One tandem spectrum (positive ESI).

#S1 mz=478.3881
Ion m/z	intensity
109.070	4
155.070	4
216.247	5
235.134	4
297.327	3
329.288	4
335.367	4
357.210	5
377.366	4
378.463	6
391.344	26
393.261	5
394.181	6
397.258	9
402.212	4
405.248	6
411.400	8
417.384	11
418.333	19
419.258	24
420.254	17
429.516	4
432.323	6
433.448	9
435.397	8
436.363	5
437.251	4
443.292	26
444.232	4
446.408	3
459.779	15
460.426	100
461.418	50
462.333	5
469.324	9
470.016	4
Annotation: Tentative composition C29H52NO4+. tR 5146 s.

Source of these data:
Source: Mus musculus; MERS coronavirus
MS platform: LTQ Orbitrap Velos
Study design: Lipidomics of lungs from hDPP4 transgenic mice infected with mouse-adapted icMERS-CoV at two doses, compared with mock-infected controls, sampled on days 2, 4 and 7. The study is part of a multi-omics compendium of host responses to viral infection.
Preparation in this study: MPLEx chloroform/methanol extraction of lung homogenate; lipid (organic) phase analysed by LC-MS/MS on an LTQ Orbitrap Velos, positive mode, HSS T3 column.
Dose: 5x10^4 pfu
Strain: C57BL/6J-hDPP4
Method: lipidomics LC-MS/MS positive mode, LTQ Orbitrap Velos, HSS T3
Material: lung
Time: day 7
Treatment: icMERS-CoV MA1 infection, 5x10^4 pfu
Data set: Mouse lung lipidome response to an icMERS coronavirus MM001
